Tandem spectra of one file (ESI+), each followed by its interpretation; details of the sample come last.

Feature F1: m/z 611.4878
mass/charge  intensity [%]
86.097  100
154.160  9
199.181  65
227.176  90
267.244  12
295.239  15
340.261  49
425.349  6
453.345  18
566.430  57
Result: Mass differences fit C2H7N to 566.430. Fragments with one fitting formula: 154.160 C10H20N+, 86.097 C5H12N+. No confident formula. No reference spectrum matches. Observed at 4.6 min.

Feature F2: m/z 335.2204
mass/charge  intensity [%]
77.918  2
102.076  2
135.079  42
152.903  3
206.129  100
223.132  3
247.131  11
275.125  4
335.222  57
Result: C18H32NaO4+; most likely C18H32O4 as [M+Na]+. No structure assigned. Observed at 4.6 min.
Peak assignments: m/z 135.079 C7H12NaO+; m/z 247.131 C13H20NaO3+; m/z 335.222 C18H32NaO4+ (precursor)

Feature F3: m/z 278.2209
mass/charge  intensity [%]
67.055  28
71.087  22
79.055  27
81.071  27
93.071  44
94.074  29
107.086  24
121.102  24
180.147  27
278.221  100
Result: Ion formula C18H29O2+; adduct and structure open. What was isolated is the M+1 isotope of that ion. Observed at 4.6 min.

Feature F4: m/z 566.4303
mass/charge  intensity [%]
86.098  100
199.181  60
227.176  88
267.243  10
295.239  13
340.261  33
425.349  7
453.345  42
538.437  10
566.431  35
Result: [M+H]+ of C30H55N5O5; a weak lead is Viscumamide, CCC(C)C1NC(=O)C(CC(C)C)NC(=O)C(C(C)CC)NC(=O)C(CC(C)C)NC(=O)C(CC(C)C)NC1=O or something close to it. Likely class: Carboxylic acids and derivatives. Observed at 4.7 min.
Peak assignments: m/z 86.098 C5H12N+; m/z 199.181 C11H23N2O+; m/z 227.176 C12H23N2O2+; m/z 267.243 C16H31N2O+; m/z 295.239 C17H31N2O2+; m/z 340.261 C18H34N3O3+; m/z 425.349 C23H45N4O3+; m/z 538.437 C29H56N5O4+; m/z 566.431 C30H56N5O5+ (precursor)
Ranked candidates for C30H55N5O5 [M+H]+: CC(C)CC1NC(=O)C(CC(C)C)NC(=O)C(CC(C)C)NC(=O)C(CC(C)C)NC(=O)C(CC(C)C)NC1=O 0.19; Viscumamide, CCC(C)C1NC(=O)C(CC(C)C)NC(=O)C(C(C)CC)NC(=O)C(CC(C)C)NC(=O)C(CC(C)C)NC1=O 0.13; Clavatustide C, CCC(C)C1NC(=O)C(CC(C)C)NC(=O)C(CC(C)C)NC(=O)C(CC(C)C)NC(=O)C(C(C)CC)NC1=O 0.07; Cyclo-(L-Ile-Leu-Leu-Leu-Leu), CCC(C)C1NC(=O)C(CC(C)C)NC(=O)C(CC(C)C)NC(=O)C(CC(C)C)NC(=O)C(CC(C)C)NC1=O 0.07; other 0.54

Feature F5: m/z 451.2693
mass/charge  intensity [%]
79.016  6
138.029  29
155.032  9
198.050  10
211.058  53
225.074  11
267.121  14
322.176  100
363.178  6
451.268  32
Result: C23H40NaO7+; most likely C23H40O7 as [M+Na]+. No structure assigned. Another ion of the same compound would help confirm this. Observed at 4.8 min.
Peak assignments: m/z 79.016 C3H4NaO+; m/z 155.032 C5H8NaO4+; m/z 211.058 C8H12NaO5+; m/z 225.074 C9H14NaO5+; m/z 267.121 C12H20NaO5+; m/z 363.178 C18H28NaO6+; m/z 451.268 C23H40NaO7+ (precursor)

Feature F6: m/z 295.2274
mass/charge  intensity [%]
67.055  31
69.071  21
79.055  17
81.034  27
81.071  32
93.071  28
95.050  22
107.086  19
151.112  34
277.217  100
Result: Ion formula C18H31O3+; adduct and structure open. Likely class: Fatty Acyls. A better scan would help confirm this. Observed at 4.8 min.
Peak assignments: m/z 67.055 C5H7+; m/z 69.071 C5H9+; m/z 79.055 C6H7+; m/z 81.034 C5H5O+; m/z 81.071 C6H9+; m/z 93.071 C7H9+; m/z 95.050 C6H7O+; m/z 107.086 C8H11+; m/z 151.112 C10H15O+; m/z 277.217 C18H29O2+

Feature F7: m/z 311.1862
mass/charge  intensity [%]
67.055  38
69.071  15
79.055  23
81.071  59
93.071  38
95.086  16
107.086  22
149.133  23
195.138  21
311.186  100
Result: Mass differences fit C6H10O5 to 149.133. Formula candidates: C17H27O5+, score 0.67. Assuming C17H27O5+: peaks explained: 195.138 C12H19O2+, 149.133 C11H17+, 107.086 C8H11+, 95.086 C7H11+, 93.071 C7H9+, 81.071 C6H9+, 79.055 C6H7+, 69.071 C5H9+, 67.055 C5H7+. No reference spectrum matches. Observed at 4.8 min.

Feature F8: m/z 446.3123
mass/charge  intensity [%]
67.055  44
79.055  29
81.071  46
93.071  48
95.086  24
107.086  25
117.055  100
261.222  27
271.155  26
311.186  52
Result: C23H44NO7+; most likely C23H40O7 as [M+NH4]+. No structure assigned. Observed at 4.8 min.
Peak assignments: m/z 67.055 C5H7+; m/z 79.055 C6H7+; m/z 81.071 C6H9+; m/z 93.071 C7H9+; m/z 95.086 C7H11+; m/z 107.086 C8H11+; m/z 117.055 C5H9O3+; m/z 271.155 C14H23O5+

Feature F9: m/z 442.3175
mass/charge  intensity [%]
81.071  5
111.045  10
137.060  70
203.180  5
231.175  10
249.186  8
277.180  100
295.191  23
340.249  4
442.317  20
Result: C24H44NO6+; most likely C24H40O6 as [M+NH4]+. No structure assigned. A better scan would help confirm this. Observed at 4.8 min.
Peak assignments: m/z 81.071 C6H9+; m/z 111.045 C6H7O2+; m/z 137.060 C8H9O2+; m/z 203.180 C15H23+; m/z 231.175 C16H23O+; m/z 249.186 C16H25O2+; m/z 295.191 C17H27O4+; m/z 340.249 C19H34NO4+; m/z 442.317 C24H44NO6+ (precursor)

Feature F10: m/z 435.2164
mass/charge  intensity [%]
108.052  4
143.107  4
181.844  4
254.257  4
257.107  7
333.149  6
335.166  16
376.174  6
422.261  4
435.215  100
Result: Tentative composition C22H36KO6+. Another ion of the same compound would help confirm this. Observed at 4.9 min.

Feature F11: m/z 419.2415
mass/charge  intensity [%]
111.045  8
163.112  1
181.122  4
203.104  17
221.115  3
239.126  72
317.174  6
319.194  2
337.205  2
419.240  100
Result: Tentative composition C22H36NaO6+. Observed at 4.9 min.
Peak assignments: m/z 111.045 C6H7O2+; m/z 203.104 C11H16NaO2+; m/z 239.126 C11H20NaO4+; m/z 419.240 C22H36NaO6+ (precursor)

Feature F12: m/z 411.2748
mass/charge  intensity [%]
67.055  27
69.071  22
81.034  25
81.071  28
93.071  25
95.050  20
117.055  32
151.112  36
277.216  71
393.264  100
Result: Tentative composition C23H39O6+. Observed at 4.9 min.
Peak assignments: m/z 67.055 C5H7+; m/z 69.071 C5H9+; m/z 81.034 C5H5O+; m/z 81.071 C6H9+; m/z 93.071 C7H9+; m/z 95.050 C6H7O+; m/z 117.055 C5H9O3+; m/z 151.112 C10H15O+; m/z 277.216 C18H29O2+; m/z 393.264 C23H37O5+

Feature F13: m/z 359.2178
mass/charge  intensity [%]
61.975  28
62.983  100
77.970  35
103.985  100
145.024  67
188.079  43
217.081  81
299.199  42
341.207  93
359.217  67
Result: Mass differences fit H2O to 341.207, C2H4O2 to 299.199. No confident formula. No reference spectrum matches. Observed at 5.0 min.

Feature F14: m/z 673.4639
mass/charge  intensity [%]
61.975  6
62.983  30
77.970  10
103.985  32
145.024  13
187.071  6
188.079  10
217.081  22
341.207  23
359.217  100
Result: Tentative composition C40H65O8+. Another ion of the same compound would help confirm this. Much of the strong signal is not assigned to this ion. Observed at 5.0 min.

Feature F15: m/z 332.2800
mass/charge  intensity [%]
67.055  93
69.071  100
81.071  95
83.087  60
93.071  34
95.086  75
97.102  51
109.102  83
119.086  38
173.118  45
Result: A weak lead: FA 18:1;O2, C18H34O4, [M+NH4]+. Observed at 5.0 min.
Peak assignments: m/z 67.055 C5H7+; m/z 69.071 C5H9+; m/z 81.071 C6H9+; m/z 83.087 C6H11+; m/z 93.071 C7H9+; m/z 95.086 C7H11+; m/z 97.102 C7H13+; m/z 109.102 C8H13+; m/z 119.086 C9H11+; m/z 173.118 C9H17O3+

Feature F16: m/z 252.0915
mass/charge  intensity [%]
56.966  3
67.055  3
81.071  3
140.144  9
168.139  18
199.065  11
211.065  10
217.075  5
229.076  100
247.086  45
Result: Reads as metal adduct ion. Observed at 5.0 min.

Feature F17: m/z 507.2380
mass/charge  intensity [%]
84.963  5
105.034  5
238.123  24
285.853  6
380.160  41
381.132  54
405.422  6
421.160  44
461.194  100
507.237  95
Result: Tentative composition C28H36NaO7+. Another ion of the same compound would help confirm this. Observed at 5.1 min.
Peak assignments: m/z 105.034 C7H5O+; m/z 421.160 C23H26NaO6+; m/z 461.194 C26H30NaO6+; m/z 507.237 C28H36NaO7+ (precursor)

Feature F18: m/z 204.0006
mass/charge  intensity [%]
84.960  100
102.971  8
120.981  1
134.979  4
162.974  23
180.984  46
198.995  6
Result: Reads as inorganic or metal-containing ion. Observed at 5.1 min.

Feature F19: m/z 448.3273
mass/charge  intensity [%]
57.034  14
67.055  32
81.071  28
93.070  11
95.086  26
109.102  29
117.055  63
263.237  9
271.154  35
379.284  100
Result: C23H46NO7+; most likely C23H42O7 as [M+NH4]+. No structure assigned. Likely class: Fatty Acyls. Observed at 5.1 min.
Peak assignments: m/z 57.034 C3H5O+; m/z 67.055 C5H7+; m/z 81.071 C6H9+; m/z 93.070 C7H9+; m/z 95.086 C7H11+; m/z 109.102 C8H13+; m/z 117.055 C5H9O3+

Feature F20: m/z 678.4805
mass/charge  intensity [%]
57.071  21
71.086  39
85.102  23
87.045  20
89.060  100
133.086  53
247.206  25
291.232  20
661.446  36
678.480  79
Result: [M+NH4]+ of C35H64O11; a weak lead is CC(C)CCCCCCc1ccc(OCCOCCOCCOCCOCCOCCOCCOCCOCCOCCO)cc1 or something close to it. Likely class: Phenol ethers. Observed at 5.1 min.
Peak assignments: m/z 57.071 C4H9+; m/z 71.086 C5H11+; m/z 85.102 C6H13+; m/z 87.045 C4H7O2+; m/z 89.060 C4H9O2+; m/z 133.086 C6H13O3+; m/z 247.206 C17H27O+; m/z 291.232 C19H31O2+; m/z 678.480 C35H68NO11+ (precursor)
Ranked candidates for C35H64O11 [M+NH4]+: CCCCCCCCCc1ccc(OCCOCCOCCOCCOCCOCCOCCOCCOCCOCCO)cc1 0.29; CCCCCCC(C)(C)c1ccc(OCCOCCOCCOCCOCCOCCOCCOCCOCCOCCO)cc1 0.14; CC(C)C(C)CC(C)(C)c1ccc(OCCOCCOCCOCCOCCOCCOCCOCCOCCOCCO)cc1 0.06; CC(C)CCCCCCc1ccc(OCCOCCOCCOCCOCCOCCOCCOCCOCCOCCO)cc1 0.03; other 0.48

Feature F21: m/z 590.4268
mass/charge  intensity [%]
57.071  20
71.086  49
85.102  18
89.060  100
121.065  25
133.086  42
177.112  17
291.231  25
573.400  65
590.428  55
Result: [M+NH4]+ of C31H56O9; a weak lead is CCCCCCCCCc1ccc(OCCOCCOCCOCCOCCOCCOCCOCCO)cc1 or something close to it. Likely class: Phenol ethers. Observed at 5.1 min.
Peak assignments: m/z 57.071 C4H9+; m/z 71.086 C5H11+; m/z 85.102 C6H13+; m/z 121.065 C8H9O+; m/z 291.231 C19H31O2+; m/z 573.400 C31H57O9+; m/z 590.428 C31H60NO9+ (precursor)
Ranked candidates for C31H56O9 [M+NH4]+: CCCCCCCCCc1ccc(OCCOCCOCCOCCOCCOCCOCCOCCO)cc1 0.42; CCCCCCC(C)(C)c1ccc(OCCOCCOCCOCCOCCOCCOCCOCCO)cc1 0.07; CCC(C)CCC(CC)c1ccc(OCCOCCOCCOCCOCCOCCOCCOCCO)cc1 0.03; other 0.48

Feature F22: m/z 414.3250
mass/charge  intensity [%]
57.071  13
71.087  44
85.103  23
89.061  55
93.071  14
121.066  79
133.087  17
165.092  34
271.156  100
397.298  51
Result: C23H44NO5+; most likely C23H40O5 as [M+NH4]+. No structure assigned. Observed at 5.2 min.
Peak assignments: m/z 57.071 C4H9+; m/z 71.087 C5H11+; m/z 85.103 C6H13+; m/z 93.071 C7H9+; m/z 121.066 C8H9O+; m/z 165.092 C10H13O2+; m/z 271.156 C14H23O5+; m/z 397.298 C23H41O5+
Ranked candidates for C23H40O5 [M+NH4]+: CCCCCCC(C)(C)c1ccc(OCCOCCOCCOCCO)cc1 0.30; other 0.70

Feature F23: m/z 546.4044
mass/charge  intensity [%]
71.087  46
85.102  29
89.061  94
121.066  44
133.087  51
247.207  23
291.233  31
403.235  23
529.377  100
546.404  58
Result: [M+NH4]+ of C29H52O8; best candidate, uncertain: CCCCCCCCCc1ccc(OCCOCCOCCOCCOCCOCCOCCO)cc1. Likely class: Phenol ethers. Observed at 5.2 min.
Peak assignments: m/z 71.087 C5H11+; m/z 85.102 C6H13+; m/z 121.066 C8H9O+; m/z 247.207 C17H27O+; m/z 291.233 C19H31O2+; m/z 403.235 C20H35O8+; m/z 529.377 C29H53O8+; m/z 546.404 C29H56NO8+ (precursor)
Ranked candidates for C29H52O8 [M+NH4]+: CCCCCCCCCc1ccc(OCCOCCOCCOCCOCCOCCOCCO)cc1 0.56; CCCCCCC(C)(C)c1ccc(OCCOCCOCCOCCOCCOCCOCCO)cc1 0.09; CCC(C)CCC(CC)c1ccc(OCCOCCOCCOCCOCCOCCOCCO)cc1 0.04; other 0.31

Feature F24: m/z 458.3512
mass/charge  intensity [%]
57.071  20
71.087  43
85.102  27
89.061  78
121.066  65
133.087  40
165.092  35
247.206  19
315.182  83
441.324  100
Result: [M+NH4]+ of C25H44O6; a weak lead is CCCCCCC(C)(C)c1ccc(OCCOCCOCCOCCOCCO)cc1 or something close to it. Likely class: Benzene and substituted derivatives. Observed at 5.2 min.
Peak assignments: m/z 57.071 C4H9+; m/z 71.087 C5H11+; m/z 85.102 C6H13+; m/z 121.066 C8H9O+; m/z 165.092 C10H13O2+; m/z 247.206 C17H27O+; m/z 315.182 C16H27O6+; m/z 441.324 C25H45O6+
Ranked candidates for C25H44O6 [M+NH4]+: CCCCCCC(C)(C)c1ccc(OCCOCCOCCOCCOCCO)cc1 0.40; CCCCCCCCCc1ccc(OCCOCCOCCOCCOCCO)cc1 0.12; CCC(C)CCC(CC)c1ccc(OCCOCCOCCOCCOCCO)cc1 0.03; other 0.45

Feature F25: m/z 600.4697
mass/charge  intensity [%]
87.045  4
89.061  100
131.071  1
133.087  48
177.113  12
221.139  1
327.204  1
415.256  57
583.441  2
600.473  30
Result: Likely Polidocanol, CCCCCCCCCCCCOCCOCCOCCOCCOCCOCCOCCOCCOCCO or a close isomer (C30H62O10, [M+NH4]+). Likely class: Organooxygen compounds. Observed at 5.2 min.
Peak assignments: m/z 87.045 C4H7O2+; m/z 89.061 C4H9O2+; m/z 133.087 C6H13O3+; m/z 177.113 C8H17O4+; m/z 415.256 C18H39O10+; m/z 600.473 C30H66NO10+ (precursor)
Ranked candidates for C30H62O10 [M+NH4]+: Polidocanol, CCCCCCCCCCCCOCCOCCOCCOCCOCCOCCOCCOCCOCCO 0.85; other 0.15

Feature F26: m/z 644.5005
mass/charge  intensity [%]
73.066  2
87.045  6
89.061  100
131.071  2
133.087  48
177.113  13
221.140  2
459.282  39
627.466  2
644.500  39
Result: C32H70NO11+; most likely C32H66O11 as [M+NH4]+. No structure assigned. Likely class: Organooxygen compounds. Observed at 5.3 min.
Peak assignments: m/z 87.045 C4H7O2+; m/z 89.061 C4H9O2+; m/z 133.087 C6H13O3+; m/z 177.113 C8H17O4+; m/z 459.282 C20H43O11+; m/z 644.500 C32H70NO11+ (precursor)
Ranked candidates for C32H66O11 [M+NH4]+: CCCCCCCCCCCCOCCOCCOCCOCCOCCOCCOCCOCCOCCOCCO 0.37; CC(C)CC(C)CC(CC(C)C)OCCOCCOCCOCCOCCOCCOCCOCCOCCOCCO 0.06; CCCCCCCCCCC(C)OCCOCCOCCOCCOCCOCCOCCOCCOCCOCCO (in silico) 0.04; other 0.53

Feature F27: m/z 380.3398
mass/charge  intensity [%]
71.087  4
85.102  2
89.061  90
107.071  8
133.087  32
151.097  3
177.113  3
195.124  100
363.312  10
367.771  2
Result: [M+NH4]+ of C20H42O5; a weak lead is 3,6,9,12-Tetraoxatetracosan-1-ol, CCCCCCCCCCCCOCCOCCOCCOCCO or something close to it. Likely class: Organooxygen compounds. Observed at 5.3 min.
Peak assignments: m/z 107.071 C4H11O3+; m/z 195.124 C8H19O5+; m/z 363.312 C20H43O5+
Ranked candidates for C20H42O5 [M+NH4]+: 3,6,9,12-Tetraoxatetracosan-1-ol, CCCCCCCCCCCCOCCOCCOCCOCCO 0.69; 2-[2-[2-(2-dodecan-2-yloxyethoxy)ethoxy]ethoxy]ethanol, CCCCCCCCCCC(C)OCCOCCOCCOCCO 0.09; 2-[2-[2-(2-dodecan-3-yloxyethoxy)ethoxy]ethoxy]ethanol, CCCCCCCCCC(CC)OCCOCCOCCOCCO 0.06; other 0.16

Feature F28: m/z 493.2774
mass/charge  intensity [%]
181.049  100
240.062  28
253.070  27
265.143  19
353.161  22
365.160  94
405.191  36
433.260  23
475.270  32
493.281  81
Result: Mass differences fit H2O to 475.270, C2H4O2 to 433.260. Formula candidates: C27H41O8+, score 0.57; C25H42NaO8+, score 0.11. Top candidate: [M+H]+ of C27H40O8. Assuming C27H41O8+: main product ions: 475.270 C27H39O7+, 433.260 C25H37O6+, 405.191 C22H29O7+, 365.160 C19H25O7+, 353.161 C18H25O7+, 265.143 C15H21O4+, 253.070 C12H13O6+, 181.049 C9H9O4+. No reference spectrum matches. Observed at 5.4 min.

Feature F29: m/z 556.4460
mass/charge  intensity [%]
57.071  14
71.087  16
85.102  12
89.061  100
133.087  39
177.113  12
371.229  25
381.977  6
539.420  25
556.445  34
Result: [M+NH4]+ of C28H58O9; a weak lead is Octaethylene glycol monododecyl ether, CCCCCCCCCCCCOCCOCCOCCOCCOCCOCCOCCOCCO or something close to it. Likely class: Organooxygen compounds. Observed at 5.4 min.
Peak assignments: m/z 57.071 C4H9+; m/z 71.087 C5H11+; m/z 85.102 C6H13+; m/z 89.061 C4H9O2+; m/z 133.087 C6H13O3+; m/z 177.113 C8H17O4+; m/z 371.229 C16H35O9+; m/z 539.420 C28H59O9+; m/z 556.445 C28H62NO9+ (precursor)
Ranked candidates for C28H58O9 [M+NH4]+: Octaethylene glycol monododecyl ether, CCCCCCCCCCCCOCCOCCOCCOCCOCCOCCOCCOCCO 0.55; other 0.45

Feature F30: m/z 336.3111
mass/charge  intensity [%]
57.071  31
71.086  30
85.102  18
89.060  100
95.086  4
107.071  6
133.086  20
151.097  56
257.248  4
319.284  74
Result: Likely Triethylene Glycol Monododecyl Ether, CCCCCCCCCCCCOCCOCCOCCO or a close isomer (C18H38O4, [M+NH4]+). Likely class: Organooxygen compounds. Observed at 5.4 min.
Peak assignments: m/z 57.071 C4H9+; m/z 71.086 C5H11+; m/z 85.102 C6H13+; m/z 107.071 C4H11O3+; m/z 151.097 C6H15O4+; m/z 257.248 C16H33O2+; m/z 319.284 C18H39O4+
Ranked candidates for C18H38O4 [M+NH4]+: Triethylene Glycol Monododecyl Ether, CCCCCCCCCCCCOCCOCCOCCO 0.79; 2-[2-[2-(10-methylundecoxy)ethoxy]ethoxy]ethanol, CC(C)CCCCCCCCCOCCOCCOCCO 0.03; other 0.18

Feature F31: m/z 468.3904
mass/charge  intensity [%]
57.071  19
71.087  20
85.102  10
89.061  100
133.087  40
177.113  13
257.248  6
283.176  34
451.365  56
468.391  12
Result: [M+NH4]+ of C24H50O7; a weak lead is Hexaethylene glycol monododecyl ether, CCCCCCCCCCCCOCCOCCOCCOCCOCCOCCO or something close to it. Observed at 5.4 min.
Peak assignments: m/z 57.071 C4H9+; m/z 71.087 C5H11+; m/z 85.102 C6H13+; m/z 257.248 C16H33O2+; m/z 283.176 C12H27O7+; m/z 451.365 C24H51O7+; m/z 468.391 C24H54NO7+ (precursor)
Ranked candidates for C24H50O7 [M+NH4]+: Hexaethylene glycol monododecyl ether, CCCCCCCCCCCCOCCOCCOCCOCCOCCOCCO 0.66; other 0.34

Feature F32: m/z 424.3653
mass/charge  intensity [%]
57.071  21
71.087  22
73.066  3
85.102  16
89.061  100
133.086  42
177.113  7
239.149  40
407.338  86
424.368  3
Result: Likely Laureth-5, CCCCCCCCCCCCOCCOCCOCCOCCOCCO or a close isomer (C22H46O6, [M+NH4]+). Likely class: Organooxygen compounds. Observed at 5.4 min.
Peak assignments: m/z 57.071 C4H9+; m/z 71.087 C5H11+; m/z 85.102 C6H13+; m/z 239.149 C10H23O6+; m/z 407.338 C22H47O6+; m/z 424.368 C22H50NO6+ (precursor)
Ranked candidates for C22H46O6 [M+NH4]+: Laureth-5, CCCCCCCCCCCCOCCOCCOCCOCCOCCO 0.75; CCCCCCCCC(C)CCOCCOCCOCCOCCOCCO 0.03; other 0.22

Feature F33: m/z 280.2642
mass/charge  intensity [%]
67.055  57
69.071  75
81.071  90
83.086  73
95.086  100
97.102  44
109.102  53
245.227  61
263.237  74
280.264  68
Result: Ion formula C18H34NO+; adduct and structure open. Observed at 5.4 min.
Peak assignments: m/z 67.055 C5H7+; m/z 69.071 C5H9+; m/z 81.071 C6H9+; m/z 83.086 C6H11+; m/z 95.086 C7H11+; m/z 97.102 C7H13+; m/z 109.102 C8H13+; m/z 245.227 C18H29+; m/z 263.237 C18H31O+; m/z 280.264 C18H34NO+ (precursor)

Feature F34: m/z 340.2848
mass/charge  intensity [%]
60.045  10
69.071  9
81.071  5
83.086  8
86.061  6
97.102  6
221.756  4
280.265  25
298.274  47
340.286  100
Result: Ion formula C20H38NO3+; adduct and structure open. A better scan would help confirm this. Observed at 5.4 min.
Peak assignments: m/z 60.045 C2H6NO+; m/z 69.071 C5H9+; m/z 81.071 C6H9+; m/z 83.086 C6H11+; m/z 86.061 C4H8NO+; m/z 97.102 C7H13+; m/z 280.265 C18H34NO+; m/z 298.274 C18H36NO2+; m/z 340.286 C20H38NO3+ (precursor)

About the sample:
Species: Amorphophallus paeoniifolius
MS platform: Q Exactive
Sample metadata: extract: ethyl acetate (100%); material: leaves; method: Q Exactive, reverse phase C18, ESI positive
Project: sdiv ecometabolomics toydataset
Repository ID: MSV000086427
